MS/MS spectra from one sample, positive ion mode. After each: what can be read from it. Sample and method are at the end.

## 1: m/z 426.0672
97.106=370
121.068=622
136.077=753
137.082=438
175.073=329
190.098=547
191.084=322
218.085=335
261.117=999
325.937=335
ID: Ranked ion formulas (unconfirmed): C16H22ClKN3O4S+ (score 0.35, explains 86%). Retention time: 3.7 min.

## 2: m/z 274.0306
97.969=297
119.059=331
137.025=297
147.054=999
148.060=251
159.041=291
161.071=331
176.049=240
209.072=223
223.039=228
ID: Ranked ion formulas (unconfirmed): C9H12N3O3S2+ (score 0.21, explains 61%). Retention time: 3.8 min.

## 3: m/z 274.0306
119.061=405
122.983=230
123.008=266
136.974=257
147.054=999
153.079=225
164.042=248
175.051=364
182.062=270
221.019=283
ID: Ranked ion formulas (unconfirmed): C9H12N3O3S2+ (score 0.37, explains 78%). Retention time: 3.8 min.

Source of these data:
Instrument: maXis
Run details: run type: standard; method: Bruker maXis qTOF, positive ESI, C18 reversed phase LC-MS/MS; material: natural product library compound MLS000563519
Data set: NIH Natural Products Library
